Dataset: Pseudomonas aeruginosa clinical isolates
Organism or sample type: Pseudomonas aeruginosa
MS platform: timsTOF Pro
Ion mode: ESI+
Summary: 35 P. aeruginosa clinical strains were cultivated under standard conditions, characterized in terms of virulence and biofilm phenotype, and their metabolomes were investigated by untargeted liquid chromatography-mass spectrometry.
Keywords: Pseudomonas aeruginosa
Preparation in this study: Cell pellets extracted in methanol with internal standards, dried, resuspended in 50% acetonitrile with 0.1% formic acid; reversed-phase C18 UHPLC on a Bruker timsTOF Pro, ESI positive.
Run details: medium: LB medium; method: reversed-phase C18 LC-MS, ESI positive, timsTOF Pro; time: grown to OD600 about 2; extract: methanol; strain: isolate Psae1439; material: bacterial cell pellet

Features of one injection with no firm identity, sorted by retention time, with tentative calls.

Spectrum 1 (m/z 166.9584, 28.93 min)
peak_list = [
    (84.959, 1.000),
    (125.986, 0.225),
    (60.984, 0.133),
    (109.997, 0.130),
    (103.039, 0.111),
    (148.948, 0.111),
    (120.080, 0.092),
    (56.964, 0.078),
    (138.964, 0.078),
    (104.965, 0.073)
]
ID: Likely inorganic or metal-containing ion.

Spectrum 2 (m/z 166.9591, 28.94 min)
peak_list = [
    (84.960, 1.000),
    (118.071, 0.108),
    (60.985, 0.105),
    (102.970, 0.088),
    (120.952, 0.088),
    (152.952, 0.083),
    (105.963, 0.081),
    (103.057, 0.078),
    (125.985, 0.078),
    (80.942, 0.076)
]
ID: Likely inorganic or metal-containing ion.

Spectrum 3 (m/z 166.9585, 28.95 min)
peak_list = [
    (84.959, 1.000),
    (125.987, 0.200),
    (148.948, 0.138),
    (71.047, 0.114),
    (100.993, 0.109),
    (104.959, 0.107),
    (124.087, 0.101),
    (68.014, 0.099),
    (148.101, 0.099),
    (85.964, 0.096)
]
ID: Likely inorganic or metal-containing ion. This scan alone may not settle the call.

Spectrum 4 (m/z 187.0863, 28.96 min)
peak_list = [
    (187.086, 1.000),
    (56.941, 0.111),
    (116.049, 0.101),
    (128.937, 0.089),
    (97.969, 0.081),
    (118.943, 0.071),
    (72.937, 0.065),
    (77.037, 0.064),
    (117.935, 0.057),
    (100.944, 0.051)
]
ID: Ion formula probably C11H11N2O+.

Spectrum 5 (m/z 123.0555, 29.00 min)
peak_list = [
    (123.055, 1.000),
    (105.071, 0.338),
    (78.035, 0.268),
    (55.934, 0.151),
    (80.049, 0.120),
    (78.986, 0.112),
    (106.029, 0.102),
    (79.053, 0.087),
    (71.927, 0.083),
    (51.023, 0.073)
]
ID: Ion formula C6H7N2O+; adduct and structure open. This scan alone may not settle the call.

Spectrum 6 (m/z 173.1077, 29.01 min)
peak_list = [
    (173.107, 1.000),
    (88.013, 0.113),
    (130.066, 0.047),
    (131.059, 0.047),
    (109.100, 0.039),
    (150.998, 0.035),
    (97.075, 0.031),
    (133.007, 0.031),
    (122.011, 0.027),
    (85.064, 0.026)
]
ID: Ion formula probably C11H13N2+. This scan alone may not settle the call.

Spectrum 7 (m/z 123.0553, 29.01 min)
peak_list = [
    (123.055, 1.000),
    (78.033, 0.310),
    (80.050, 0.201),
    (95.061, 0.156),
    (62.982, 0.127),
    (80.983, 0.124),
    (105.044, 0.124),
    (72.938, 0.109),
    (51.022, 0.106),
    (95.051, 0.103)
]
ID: Ion C6H7N2O+, likely [M+H]+ of C6H6N2O; structure open.

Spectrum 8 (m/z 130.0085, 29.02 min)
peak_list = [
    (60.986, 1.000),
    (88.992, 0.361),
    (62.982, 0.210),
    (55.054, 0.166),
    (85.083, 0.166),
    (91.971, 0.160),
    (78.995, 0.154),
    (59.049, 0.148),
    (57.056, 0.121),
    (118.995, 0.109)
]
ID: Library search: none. No formula scored well.

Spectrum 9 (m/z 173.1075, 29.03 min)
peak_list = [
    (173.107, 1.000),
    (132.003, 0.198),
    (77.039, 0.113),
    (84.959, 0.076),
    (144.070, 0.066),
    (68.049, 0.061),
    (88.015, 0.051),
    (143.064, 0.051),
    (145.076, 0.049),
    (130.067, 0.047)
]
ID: Ion formula probably C11H13N2+.

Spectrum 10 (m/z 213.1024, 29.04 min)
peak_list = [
    (213.103, 1.000, "C13H13N2O+ precursor"),
    (170.084, 0.621, "C11H10N2+•"),
    (169.076, 0.575, "C11H9N2+ loss of C2H4O"),
    (198.078, 0.465),
    (70.064, 0.129),
    (104.958, 0.116),
    (144.067, 0.112),
    (121.957, 0.107),
    (93.058, 0.103, "C6H7N+•"),
    (58.028, 0.101, "C2H4NO+")
]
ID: Ion C13H13N2O+, likely [M+H]+ of C13H12N2O; structure open. This scan alone may not settle the call.
Possible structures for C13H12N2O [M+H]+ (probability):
- Harmine, COc1ccc2c(c1)[nH]c1c(C)nccc12 (0.35)
- 6-Methoxyharman, COc1ccc2[nH]c3c(C)nccc3c2c1 (0.07)
- 7-methoxy-1-methyl-2H-pyrido[3,4-b]indole, COc1ccc2c3cc[nH]c(C)c-3nc2c1 (0.03)
- other (0.55)

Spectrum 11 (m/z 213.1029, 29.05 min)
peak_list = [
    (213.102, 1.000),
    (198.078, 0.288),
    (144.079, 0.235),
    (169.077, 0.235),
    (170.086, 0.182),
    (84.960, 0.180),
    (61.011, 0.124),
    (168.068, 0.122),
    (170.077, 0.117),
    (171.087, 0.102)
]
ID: Ion C13H13N2O+, likely [M+H]+ of C13H12N2O; structure open.

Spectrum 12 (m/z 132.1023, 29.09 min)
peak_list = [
    (86.096, 1.000, "C5H12N+ loss of CH2O2"),
    (90.988, 0.237),
    (69.068, 0.157),
    (118.984, 0.151),
    (88.013, 0.123),
    (96.995, 0.059),
    (56.049, 0.057, "C3H6N+ loss of C3H8O2"),
    (88.981, 0.057),
    (62.982, 0.045)
]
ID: Ion C6H14NO2+, likely [M+H]+ of C6H13NO2; structure open. Likely class: Carboxylic acids and derivatives. This scan alone may not settle the call.
Possible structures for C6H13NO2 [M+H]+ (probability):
- Leucine, CC(C)CC(N)C(=O)O (0.12)
- Norleucine, CCCCC(N)C(=O)O (0.05)
- other (0.83)

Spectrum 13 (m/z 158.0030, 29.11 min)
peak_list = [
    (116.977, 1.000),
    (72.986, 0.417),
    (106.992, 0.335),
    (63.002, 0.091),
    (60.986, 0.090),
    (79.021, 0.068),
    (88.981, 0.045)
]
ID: Likely inorganic or metal-containing ion.

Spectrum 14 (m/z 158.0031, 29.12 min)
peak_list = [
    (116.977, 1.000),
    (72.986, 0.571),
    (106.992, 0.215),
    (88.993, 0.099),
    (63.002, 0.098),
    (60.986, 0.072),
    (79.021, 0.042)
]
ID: Likely inorganic or metal-containing ion.

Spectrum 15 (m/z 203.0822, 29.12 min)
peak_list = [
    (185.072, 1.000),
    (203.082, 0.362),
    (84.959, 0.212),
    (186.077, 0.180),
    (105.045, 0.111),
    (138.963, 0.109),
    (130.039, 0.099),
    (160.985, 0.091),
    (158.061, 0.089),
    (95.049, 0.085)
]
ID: Ion formula C11H11N2O2+; adduct and structure open. This scan alone may not settle the call.
